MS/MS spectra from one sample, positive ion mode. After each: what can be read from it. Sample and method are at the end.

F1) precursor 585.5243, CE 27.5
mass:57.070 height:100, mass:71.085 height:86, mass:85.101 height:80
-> Tentative composition C39H69O3+.
Fragment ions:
  85.101: C6H13+
  71.085: C5H11+
  57.070: C4H9+

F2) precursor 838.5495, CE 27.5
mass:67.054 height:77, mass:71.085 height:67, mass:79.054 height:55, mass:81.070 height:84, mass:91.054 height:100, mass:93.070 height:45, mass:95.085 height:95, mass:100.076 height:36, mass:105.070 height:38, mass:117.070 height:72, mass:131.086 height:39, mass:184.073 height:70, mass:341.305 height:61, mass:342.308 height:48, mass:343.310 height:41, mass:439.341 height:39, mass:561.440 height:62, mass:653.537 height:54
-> Likely the lipid PS 40:6 (C46H78NO10P, [M+H]+). The selected precursor is its M+2 isotope peak.

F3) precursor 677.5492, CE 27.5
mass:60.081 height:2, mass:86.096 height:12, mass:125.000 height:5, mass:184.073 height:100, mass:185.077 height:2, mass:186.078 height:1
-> Tentative composition C37H76N2O6P+. The selected precursor is its M+2 isotope peak.

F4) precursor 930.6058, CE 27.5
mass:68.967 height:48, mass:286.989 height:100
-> Ion C49H89NO13P+, likely [M+NH4]+ of C49H85O13P; structure open. This scan alone may not settle the call.

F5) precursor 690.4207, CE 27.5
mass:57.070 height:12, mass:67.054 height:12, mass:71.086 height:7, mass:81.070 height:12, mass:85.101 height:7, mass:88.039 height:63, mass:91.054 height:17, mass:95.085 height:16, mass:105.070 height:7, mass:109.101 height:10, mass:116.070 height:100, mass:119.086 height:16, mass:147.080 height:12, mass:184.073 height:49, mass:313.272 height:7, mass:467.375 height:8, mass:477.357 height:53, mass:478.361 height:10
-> Tentative formulas, best first: C38H60NO10+ (93% of fragment height). Under C38H60NO10+: assigned ions: 477.357 C29H49O5+, 147.080 C10H11O+, 119.086 C9H11+, 116.070 C5H10NO2+, 109.101 C8H13+, 105.070 C8H9+, 95.085 C7H11+, 91.054 C7H7+, 88.039 C3H6NO2+, 85.101 C6H13+, 81.070 C6H9+, 71.086 C5H11+, 67.054 C5H7+, 57.070 C4H9+.

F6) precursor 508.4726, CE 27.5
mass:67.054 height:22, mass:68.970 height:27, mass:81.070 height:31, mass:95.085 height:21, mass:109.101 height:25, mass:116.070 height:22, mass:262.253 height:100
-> Tentatively the lipid Cer 32:2;O2 (C32H61NO3, [M+H]+).
Fragment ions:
  262.253: C18H32N+
  116.070: C5H10NO2+
  109.101: C8H13+
  95.085: C7H11+
  81.070: C6H9+
  67.054: C5H7+

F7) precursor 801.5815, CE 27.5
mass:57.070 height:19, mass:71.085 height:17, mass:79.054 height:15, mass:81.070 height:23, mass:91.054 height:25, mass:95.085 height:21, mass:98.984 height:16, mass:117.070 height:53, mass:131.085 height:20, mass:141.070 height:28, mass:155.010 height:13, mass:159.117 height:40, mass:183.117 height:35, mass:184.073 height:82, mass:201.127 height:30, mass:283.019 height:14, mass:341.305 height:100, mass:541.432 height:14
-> By mass alone: 159.117 C12H15+, 141.070 C11H9+, 131.085 C10H11+, 117.070 C9H9+, 95.085 C7H11+, 91.054 C7H7+, 81.070 C6H9+, 79.054 C6H7+, 71.085 C5H11+, 57.070 C4H9+.

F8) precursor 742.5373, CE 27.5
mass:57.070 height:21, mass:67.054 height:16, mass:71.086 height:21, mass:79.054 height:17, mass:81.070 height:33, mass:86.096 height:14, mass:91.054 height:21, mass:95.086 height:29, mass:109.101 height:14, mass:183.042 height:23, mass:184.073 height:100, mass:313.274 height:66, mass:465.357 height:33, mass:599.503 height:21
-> Tentative composition C41H77NO8P+. Class: Glycerophospholipids.
Fragment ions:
  599.503: C39H67O4+ (loss of C2H10NO4P)
  465.357: C28H49O5+
  313.274: C19H37O3+
  183.042: C5H12O5P+
  109.101: C8H13+
  95.086: C7H11+
  91.054: C7H7+
  86.096: C5H12N+
  81.070: C6H9+
  79.054: C6H7+
  71.086: C5H11+
  67.054: C5H7+
  57.070: C4H9+

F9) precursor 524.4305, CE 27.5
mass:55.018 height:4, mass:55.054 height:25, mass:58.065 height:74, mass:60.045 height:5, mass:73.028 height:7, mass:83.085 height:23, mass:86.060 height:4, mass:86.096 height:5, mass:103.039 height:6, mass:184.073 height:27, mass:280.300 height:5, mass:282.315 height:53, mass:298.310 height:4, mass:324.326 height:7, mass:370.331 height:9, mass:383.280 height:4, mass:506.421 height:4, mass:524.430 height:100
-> By mass alone: 103.039 C4H7O3+, 86.096 C5H12N+, 86.060 C4H8NO+, 83.085 C6H11+, 73.028 C3H5O2+, 60.045 C2H6NO+, 58.065 C3H8N+, 55.054 C4H7+, 55.018 C3H3O+.

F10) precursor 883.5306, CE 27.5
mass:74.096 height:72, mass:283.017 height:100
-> Tentative composition C45H81NaO13P+. Another ion of the same compound would help confirm this.

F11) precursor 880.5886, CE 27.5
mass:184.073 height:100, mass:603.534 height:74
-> Tentative composition C45H87NO13P+. Class: Glycerophospholipids.
Fragment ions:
  603.534: C39H71O4+

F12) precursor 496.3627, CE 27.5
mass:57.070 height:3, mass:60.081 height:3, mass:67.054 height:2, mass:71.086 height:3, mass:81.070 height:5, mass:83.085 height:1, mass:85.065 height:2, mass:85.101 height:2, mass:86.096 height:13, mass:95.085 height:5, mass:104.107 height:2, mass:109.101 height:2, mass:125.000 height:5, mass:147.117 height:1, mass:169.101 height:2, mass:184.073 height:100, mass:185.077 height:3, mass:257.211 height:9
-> By mass alone: 95.085 C7H11+, 86.096 C5H12N+, 81.070 C6H9+.

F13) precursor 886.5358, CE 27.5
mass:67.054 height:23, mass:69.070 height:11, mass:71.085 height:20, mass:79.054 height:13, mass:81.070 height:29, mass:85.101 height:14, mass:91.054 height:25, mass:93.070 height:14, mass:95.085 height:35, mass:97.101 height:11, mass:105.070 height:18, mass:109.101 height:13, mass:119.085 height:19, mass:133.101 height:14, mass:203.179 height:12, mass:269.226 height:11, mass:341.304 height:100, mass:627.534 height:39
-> By mass alone: 133.101 C10H13+, 119.085 C9H11+, 109.101 C8H13+, 105.070 C8H9+, 97.101 C7H13+, 95.085 C7H11+, 93.070 C7H9+, 91.054 C7H7+, 85.101 C6H13+, 81.070 C6H9+, 79.054 C6H7+, 71.085 C5H11+, 69.070 C5H9+, 67.054 C5H7+.

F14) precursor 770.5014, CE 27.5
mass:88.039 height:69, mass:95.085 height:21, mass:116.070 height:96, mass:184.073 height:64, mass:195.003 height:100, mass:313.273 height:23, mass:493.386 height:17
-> By mass alone: 116.070 C5H10NO2+, 95.085 C7H11+, 88.039 C3H6NO2+.

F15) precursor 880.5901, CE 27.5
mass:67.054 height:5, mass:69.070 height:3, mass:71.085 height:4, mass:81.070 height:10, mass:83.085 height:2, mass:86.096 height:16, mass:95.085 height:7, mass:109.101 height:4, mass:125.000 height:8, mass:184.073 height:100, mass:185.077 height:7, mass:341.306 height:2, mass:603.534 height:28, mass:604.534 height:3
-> By mass alone: 95.085 C7H11+, 86.096 C5H12N+, 81.070 C6H9+, 67.054 C5H7+.

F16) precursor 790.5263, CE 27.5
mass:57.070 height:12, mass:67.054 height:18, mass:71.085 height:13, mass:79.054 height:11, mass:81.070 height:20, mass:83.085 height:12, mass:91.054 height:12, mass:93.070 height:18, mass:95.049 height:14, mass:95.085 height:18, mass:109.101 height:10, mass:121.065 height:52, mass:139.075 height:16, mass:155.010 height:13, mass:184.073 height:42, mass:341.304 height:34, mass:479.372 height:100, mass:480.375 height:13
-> By mass alone: 121.065 C8H9O+, 109.101 C8H13+, 95.085 C7H11+, 95.049 C6H7O+, 93.070 C7H9+, 91.054 C7H7+, 83.085 C6H11+, 81.070 C6H9+, 79.054 C6H7+, 71.085 C5H11+, 67.054 C5H7+, 57.070 C4H9+.

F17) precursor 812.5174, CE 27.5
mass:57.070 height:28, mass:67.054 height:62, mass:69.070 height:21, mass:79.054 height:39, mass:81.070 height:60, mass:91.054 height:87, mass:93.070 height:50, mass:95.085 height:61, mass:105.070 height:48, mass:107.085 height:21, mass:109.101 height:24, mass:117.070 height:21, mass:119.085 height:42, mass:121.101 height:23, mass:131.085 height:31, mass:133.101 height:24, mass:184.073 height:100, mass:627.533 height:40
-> By mass alone: 133.101 C10H13+, 131.085 C10H11+, 119.085 C9H11+, 117.070 C9H9+, 109.101 C8H13+, 107.085 C8H11+, 105.070 C8H9+, 95.085 C7H11+, 93.070 C7H9+, 91.054 C7H7+, 81.070 C6H9+, 79.054 C6H7+, 69.070 C5H9+, 67.054 C5H7+, 57.070 C4H9+.

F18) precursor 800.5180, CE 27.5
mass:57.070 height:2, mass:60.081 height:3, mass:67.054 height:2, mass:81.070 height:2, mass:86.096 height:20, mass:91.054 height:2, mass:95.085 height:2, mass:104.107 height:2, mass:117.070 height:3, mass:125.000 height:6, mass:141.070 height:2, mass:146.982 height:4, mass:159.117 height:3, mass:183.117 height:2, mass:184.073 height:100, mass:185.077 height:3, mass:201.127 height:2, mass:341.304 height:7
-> Tentative composition C44H76NNaO8P+. Class: Glycerophospholipids.
Fragment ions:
  341.304: C21H41O3+
  146.982: C2H5NaO4P+
  86.096: C5H12N+

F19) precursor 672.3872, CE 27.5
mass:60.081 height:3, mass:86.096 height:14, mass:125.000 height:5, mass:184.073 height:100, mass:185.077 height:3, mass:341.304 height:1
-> Tentatively the lipid PC 26:5;O2 (C34H58NO10P, [M+H]+).
Fragment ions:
  125.000: C2H6O4P+
  86.096: C5H12N+

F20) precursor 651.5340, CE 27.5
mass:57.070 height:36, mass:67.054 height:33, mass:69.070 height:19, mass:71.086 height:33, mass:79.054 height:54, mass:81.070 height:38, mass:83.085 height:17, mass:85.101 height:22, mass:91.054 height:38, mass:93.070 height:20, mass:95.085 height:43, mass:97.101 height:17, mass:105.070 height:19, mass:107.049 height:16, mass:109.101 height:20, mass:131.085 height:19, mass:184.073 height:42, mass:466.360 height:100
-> By mass alone: 131.085 C10H11+, 109.101 C8H13+, 107.049 C7H7O+, 105.070 C8H9+, 97.101 C7H13+, 95.085 C7H11+, 93.070 C7H9+, 91.054 C7H7+, 85.101 C6H13+, 83.085 C6H11+, 81.070 C6H9+, 79.054 C6H7+, 71.086 C5H11+, 69.070 C5H9+, 67.054 C5H7+, 57.070 C4H9+.

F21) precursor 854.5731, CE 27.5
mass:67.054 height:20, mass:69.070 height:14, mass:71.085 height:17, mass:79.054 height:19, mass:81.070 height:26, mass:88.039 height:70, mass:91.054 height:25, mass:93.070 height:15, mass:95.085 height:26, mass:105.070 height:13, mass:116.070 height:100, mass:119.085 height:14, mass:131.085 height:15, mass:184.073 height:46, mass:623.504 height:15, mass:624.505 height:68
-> By mass alone: 131.085 C10H11+, 119.085 C9H11+, 116.070 C5H10NO2+, 105.070 C8H9+, 95.085 C7H11+, 93.070 C7H9+, 91.054 C7H7+, 88.039 C3H6NO2+, 81.070 C6H9+, 79.054 C6H7+, 71.085 C5H11+, 69.070 C5H9+, 67.054 C5H7+.

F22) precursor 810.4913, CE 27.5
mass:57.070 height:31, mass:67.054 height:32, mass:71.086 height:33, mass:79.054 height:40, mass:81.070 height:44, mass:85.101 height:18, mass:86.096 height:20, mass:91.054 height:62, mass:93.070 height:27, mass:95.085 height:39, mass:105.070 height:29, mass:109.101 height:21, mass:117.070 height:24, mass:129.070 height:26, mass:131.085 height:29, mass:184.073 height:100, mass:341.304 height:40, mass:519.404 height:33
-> By mass alone: 131.085 C10H11+, 129.070 C10H9+, 117.070 C9H9+, 109.101 C8H13+, 105.070 C8H9+, 95.085 C7H11+, 93.070 C7H9+, 91.054 C7H7+, 86.096 C5H12N+, 85.101 C6H13+, 81.070 C6H9+, 79.054 C6H7+, 71.086 C5H11+, 67.054 C5H7+, 57.070 C4H9+.

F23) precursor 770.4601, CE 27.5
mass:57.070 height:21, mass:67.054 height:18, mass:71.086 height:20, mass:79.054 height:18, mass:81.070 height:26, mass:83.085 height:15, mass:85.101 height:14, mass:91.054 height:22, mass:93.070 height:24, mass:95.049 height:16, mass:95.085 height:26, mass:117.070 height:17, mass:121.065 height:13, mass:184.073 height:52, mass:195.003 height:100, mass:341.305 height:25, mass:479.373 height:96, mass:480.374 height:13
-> By mass alone: 121.065 C8H9O+, 117.070 C9H9+, 95.085 C7H11+, 95.049 C6H7O+, 93.070 C7H9+, 91.054 C7H7+, 85.101 C6H13+, 83.085 C6H11+, 81.070 C6H9+, 79.054 C6H7+, 71.086 C5H11+, 67.054 C5H7+, 57.070 C4H9+.

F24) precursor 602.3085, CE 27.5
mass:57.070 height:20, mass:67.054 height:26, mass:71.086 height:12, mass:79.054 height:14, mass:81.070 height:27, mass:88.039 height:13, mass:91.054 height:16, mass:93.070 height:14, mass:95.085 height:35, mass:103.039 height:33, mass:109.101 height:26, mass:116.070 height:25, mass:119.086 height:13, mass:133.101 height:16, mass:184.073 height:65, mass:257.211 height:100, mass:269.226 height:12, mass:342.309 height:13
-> Tentative formulas, best first: C29H49NO10P+ (96% of fragment height). By mass alone: 133.101 C10H13+, 119.086 C9H11+, 116.070 C5H10NO2+, 109.101 C8H13+, 103.039 C4H7O3+, 95.085 C7H11+, 93.070 C7H9+, 91.054 C7H7+, 88.039 C3H6NO2+, 81.070 C6H9+, 79.054 C6H7+, 71.086 C5H11+, 67.054 C5H7+, 57.070 C4H9+.

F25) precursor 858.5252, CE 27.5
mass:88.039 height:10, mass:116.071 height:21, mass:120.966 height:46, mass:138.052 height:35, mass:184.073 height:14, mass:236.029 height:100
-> By mass alone: 116.071 C5H10NO2+, 88.039 C3H6NO2+.
